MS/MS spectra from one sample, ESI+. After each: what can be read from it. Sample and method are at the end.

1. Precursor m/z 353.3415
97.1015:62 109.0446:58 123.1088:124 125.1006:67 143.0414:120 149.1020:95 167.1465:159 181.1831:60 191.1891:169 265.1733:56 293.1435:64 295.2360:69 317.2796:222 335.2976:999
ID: Ion formula C23H45O2+; adduct and structure open. A better scan would help confirm this. Some main peaks are unassigned, so the spectrum may be mixed. tR 36.0 min.

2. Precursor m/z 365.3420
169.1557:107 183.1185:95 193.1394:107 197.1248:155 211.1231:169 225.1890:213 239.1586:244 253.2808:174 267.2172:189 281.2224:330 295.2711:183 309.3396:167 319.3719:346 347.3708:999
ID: Ion formula C24H45O2+; adduct and structure open. A better scan would help confirm this. Some main peaks are unassigned, so the spectrum may be mixed. tR 36.1 min.

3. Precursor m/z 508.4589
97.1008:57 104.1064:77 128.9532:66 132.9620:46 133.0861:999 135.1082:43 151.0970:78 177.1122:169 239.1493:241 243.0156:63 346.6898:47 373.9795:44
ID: [M+NH4]+ of C28H58O6; a weak lead is 2-[2-[2-[2-(2-octadecoxyethoxy)ethoxy]ethoxy]ethoxy]ethanol, CCCCCCCCCCCCCCCCCCOCCOCCOCCOCCOCCO or something close to it. Likely class: Organooxygen compounds. Confidence 0.52. tR 36.1 min.
Ranked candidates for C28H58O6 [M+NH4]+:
- 2-[2-[2-[2-(2-octadecoxyethoxy)ethoxy]ethoxy]ethoxy]ethanol, CCCCCCCCCCCCCCCCCCOCCOCCOCCOCCOCCO: 0.36
- CCCCCCCCCCCCCCCCCCC(O)COCCOCCOCCOCCO: 0.03
- none of these: 0.61
Assigned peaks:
- 97.1008 = C7H13+
- 151.0970 = C6H15O4+
- 239.1493 = C10H23O6+

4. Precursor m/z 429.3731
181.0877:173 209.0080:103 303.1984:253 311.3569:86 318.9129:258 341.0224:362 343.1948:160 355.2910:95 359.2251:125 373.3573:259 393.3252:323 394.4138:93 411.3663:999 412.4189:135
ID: Ion formula C29H49O2+; adduct and structure open. A better scan would help confirm this. Some main peaks are unassigned, so the spectrum may be mixed. tR 36.2 min.

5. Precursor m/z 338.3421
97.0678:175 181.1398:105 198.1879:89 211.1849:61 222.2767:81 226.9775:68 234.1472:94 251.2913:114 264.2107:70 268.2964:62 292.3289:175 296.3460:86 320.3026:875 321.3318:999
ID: Ion formula C22H44NO+; adduct and structure open. A better scan would help confirm this. Some main peaks are unassigned, so the spectrum may be mixed. tR 36.2 min.

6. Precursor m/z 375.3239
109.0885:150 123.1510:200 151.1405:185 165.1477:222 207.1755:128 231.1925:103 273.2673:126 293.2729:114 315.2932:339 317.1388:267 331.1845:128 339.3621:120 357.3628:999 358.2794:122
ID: Best ion formula, uncertain: C23H44NaO2+. This ion alone may not settle the call. Some main peaks are unassigned, so the spectrum may be mixed. tR 36.2 min.

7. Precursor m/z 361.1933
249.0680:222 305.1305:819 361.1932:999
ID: Best ion formula, uncertain: C21H30O3P+. Likely class: Benzene and substituted derivatives. Confidence 0.63. tR 36.3 min.
Ranked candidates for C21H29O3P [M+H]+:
- CC(C)(C)c1ccc(OP(C)(=O)Oc2ccc(C(C)(C)C)cc2)cc1: 0.12
- CC(C)(C)c1ccccc1OP(C)(=O)Oc1ccccc1C(C)(C)C (in silico): 0.03
- none of these: 0.85
Assigned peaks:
- 249.0680 = C13H14O3P+
- 305.1305 = C17H22O3P+
- 361.1932 = C21H30O3P+ precursor

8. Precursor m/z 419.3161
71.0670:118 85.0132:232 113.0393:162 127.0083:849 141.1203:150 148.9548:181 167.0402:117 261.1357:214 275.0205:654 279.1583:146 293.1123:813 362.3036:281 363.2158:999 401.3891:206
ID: Best ion formula, uncertain: C26H43O4+. Some main peaks are unassigned, so the spectrum may be mixed. tR 36.6 min.

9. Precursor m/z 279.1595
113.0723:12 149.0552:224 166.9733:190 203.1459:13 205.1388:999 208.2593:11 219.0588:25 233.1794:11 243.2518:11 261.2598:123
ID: Ion formula C16H23O4+; adduct and structure open. A better scan would help confirm this. Some main peaks are unassigned, so the spectrum may be mixed. tR 36.7 min.

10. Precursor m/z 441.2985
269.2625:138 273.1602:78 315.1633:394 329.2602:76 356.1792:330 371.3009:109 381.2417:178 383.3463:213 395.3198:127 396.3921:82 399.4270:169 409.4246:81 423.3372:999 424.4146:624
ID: Best ion formula, uncertain: C26H42NaO4+. This ion alone may not settle the call. Some main peaks are unassigned, so the spectrum may be mixed. tR 36.9 min.

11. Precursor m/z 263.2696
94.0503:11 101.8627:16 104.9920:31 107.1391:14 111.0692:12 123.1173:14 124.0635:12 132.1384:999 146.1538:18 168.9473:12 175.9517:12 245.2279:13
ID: Best ion formula, uncertain: C14H35N2O2+. Confidence 0.74. tR 36.9 min.
Assigned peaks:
- 132.1384 = C7H18NO+

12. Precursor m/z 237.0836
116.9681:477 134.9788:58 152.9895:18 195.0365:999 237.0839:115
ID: Reads as calcium adduct ion (CaC8H21O3S+). Confidence 0.93. tR 36.9 min.

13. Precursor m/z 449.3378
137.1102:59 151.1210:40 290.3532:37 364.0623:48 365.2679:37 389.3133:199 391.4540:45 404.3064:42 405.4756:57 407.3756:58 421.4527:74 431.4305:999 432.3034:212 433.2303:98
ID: Best ion formula, uncertain: C26H45N2O4+. A better scan would help confirm this. Some main peaks are unassigned, so the spectrum may be mixed. tR 37.0 min.

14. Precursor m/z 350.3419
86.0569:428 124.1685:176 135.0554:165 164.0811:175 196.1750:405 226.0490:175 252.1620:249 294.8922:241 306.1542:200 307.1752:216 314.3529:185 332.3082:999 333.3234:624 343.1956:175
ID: Best ion formula, uncertain: C23H44NO+. Some main peaks are unassigned, so the spectrum may be mixed. tR 37.0 min.

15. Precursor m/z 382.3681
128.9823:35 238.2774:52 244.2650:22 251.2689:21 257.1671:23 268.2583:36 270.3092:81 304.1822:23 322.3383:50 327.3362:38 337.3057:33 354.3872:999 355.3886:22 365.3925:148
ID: Best ion formula, uncertain: C24H48NO2+. Some main peaks are unassigned, so the spectrum may be mixed. tR 37.1 min.

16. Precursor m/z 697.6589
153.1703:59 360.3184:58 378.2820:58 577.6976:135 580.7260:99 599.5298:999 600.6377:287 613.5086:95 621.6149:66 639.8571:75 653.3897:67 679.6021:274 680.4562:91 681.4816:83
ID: Ion formula C44H86N2NaO2+; adduct and structure open. This ion alone may not settle the call. Some main peaks are unassigned, so the spectrum may be mixed. tR 37.3 min.

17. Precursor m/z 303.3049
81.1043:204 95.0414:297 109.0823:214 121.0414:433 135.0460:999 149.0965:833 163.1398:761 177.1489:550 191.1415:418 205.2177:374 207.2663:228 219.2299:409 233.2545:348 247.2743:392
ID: Ion formula C22H39+; adduct and structure open. A better scan would help confirm this. Some main peaks are unassigned, so the spectrum may be mixed. tR 37.3 min.

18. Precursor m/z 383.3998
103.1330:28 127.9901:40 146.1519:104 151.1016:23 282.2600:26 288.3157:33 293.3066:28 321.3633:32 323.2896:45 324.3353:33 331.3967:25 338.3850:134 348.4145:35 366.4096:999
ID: Ion formula C24H51N2O+; adduct and structure open. A better scan would help confirm this. Some main peaks are unassigned, so the spectrum may be mixed. tR 37.3 min.

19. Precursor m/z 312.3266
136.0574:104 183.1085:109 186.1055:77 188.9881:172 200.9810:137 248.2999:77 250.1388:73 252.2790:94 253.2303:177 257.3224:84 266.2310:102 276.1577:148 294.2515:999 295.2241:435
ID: Best ion formula, uncertain: C20H42NO+. Some main peaks are unassigned, so the spectrum may be mixed. tR 37.4 min.

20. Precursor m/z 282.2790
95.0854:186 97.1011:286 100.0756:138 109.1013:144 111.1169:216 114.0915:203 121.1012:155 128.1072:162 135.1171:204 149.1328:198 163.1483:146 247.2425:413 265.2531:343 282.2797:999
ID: A weak lead: FA 18:1 amide, C18H35NO, [M+H]+. Confidence 0.53. tR 37.5 min.
Assigned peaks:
- 95.0854 = C7H11+
- 97.1011 = C7H13+
- 100.0756 = C5H10NO+
- 109.1013 = C8H13+
- 111.1169 = C8H15+
- 114.0915 = C6H12NO+
- 121.1012 = C9H13+
- 128.1072 = C7H14NO+
- 135.1171 = C10H15+
- 149.1328 = C11H17+
- 247.2425 = C18H31+
- 265.2531 = C18H33O+
- 282.2797 = C18H36NO+ precursor

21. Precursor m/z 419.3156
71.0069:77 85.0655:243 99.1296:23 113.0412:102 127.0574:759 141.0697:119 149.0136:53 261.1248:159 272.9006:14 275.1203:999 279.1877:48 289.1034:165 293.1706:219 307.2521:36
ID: Best ion formula, uncertain: C26H43O4+. A better scan would help confirm this. Some main peaks are unassigned, so the spectrum may be mixed. tR 37.6 min.

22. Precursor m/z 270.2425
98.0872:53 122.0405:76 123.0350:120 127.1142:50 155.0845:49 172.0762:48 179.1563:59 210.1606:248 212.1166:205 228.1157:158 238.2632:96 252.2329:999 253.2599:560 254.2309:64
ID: Ion formula C16H32NO2+; adduct and structure open. tR 37.6 min.

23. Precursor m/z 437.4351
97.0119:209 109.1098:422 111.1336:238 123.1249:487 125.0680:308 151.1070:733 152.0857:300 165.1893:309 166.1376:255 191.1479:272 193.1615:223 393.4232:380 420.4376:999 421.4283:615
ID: Best ion formula, uncertain: C29H57O2+. A better scan would help confirm this. Some main peaks are unassigned, so the spectrum may be mixed. tR 37.7 min.

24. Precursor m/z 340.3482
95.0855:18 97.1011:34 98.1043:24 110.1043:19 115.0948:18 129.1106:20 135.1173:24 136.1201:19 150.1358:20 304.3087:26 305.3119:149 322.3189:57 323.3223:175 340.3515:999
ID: Precursor loses NH3 to 323.3223, H2O + NH3 to 305.3119. Small ions: 135.1173 C10H15+, 97.1011 C7H13+, 95.0855 C7H11+. No confident formula. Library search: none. tR 37.7 min.

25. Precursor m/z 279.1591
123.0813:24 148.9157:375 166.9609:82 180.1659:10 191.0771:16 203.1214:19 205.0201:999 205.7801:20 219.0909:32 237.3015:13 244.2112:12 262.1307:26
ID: Ion formula C16H23O4+; adduct and structure open. A better scan would help confirm this. Some main peaks are unassigned, so the spectrum may be mixed. tR 37.7 min.

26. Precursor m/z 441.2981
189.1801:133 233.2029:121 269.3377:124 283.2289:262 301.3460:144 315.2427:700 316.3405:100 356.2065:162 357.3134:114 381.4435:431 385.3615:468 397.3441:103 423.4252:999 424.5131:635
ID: Best ion formula, uncertain: C26H42NaO4+. This ion alone may not settle the call. tR 37.9 min.

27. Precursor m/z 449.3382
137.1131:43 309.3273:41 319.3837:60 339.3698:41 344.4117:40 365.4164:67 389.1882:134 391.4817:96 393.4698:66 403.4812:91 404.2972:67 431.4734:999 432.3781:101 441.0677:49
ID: Best ion formula, uncertain: C26H45N2O4+. A better scan would help confirm this. Some main peaks are unassigned, so the spectrum may be mixed. tR 38.0 min.

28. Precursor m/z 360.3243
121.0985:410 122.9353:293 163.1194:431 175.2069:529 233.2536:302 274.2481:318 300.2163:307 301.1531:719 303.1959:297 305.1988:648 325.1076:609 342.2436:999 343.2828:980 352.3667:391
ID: Ion formula C22H43NNaO+; adduct and structure open. This ion alone may not settle the call. Some main peaks are unassigned, so the spectrum may be mixed. tR 38.2 min.

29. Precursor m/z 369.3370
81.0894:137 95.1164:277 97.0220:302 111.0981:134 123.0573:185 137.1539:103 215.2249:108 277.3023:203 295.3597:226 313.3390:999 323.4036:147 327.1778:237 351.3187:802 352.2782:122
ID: Ion formula C23H45O3+; adduct and structure open. A better scan would help confirm this. Some main peaks are unassigned, so the spectrum may be mixed. tR 38.4 min.

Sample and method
Sample origin: Homo sapiens
Mass spectrometer: LTQ Orbitrap Velos
Preparation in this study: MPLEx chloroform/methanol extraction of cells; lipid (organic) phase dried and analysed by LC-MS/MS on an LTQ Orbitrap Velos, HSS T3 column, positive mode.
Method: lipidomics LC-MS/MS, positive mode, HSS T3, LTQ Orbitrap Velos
Time: 48 h
Material: primary lung fibroblasts
Treatment: icMERS-CoV infection
Study: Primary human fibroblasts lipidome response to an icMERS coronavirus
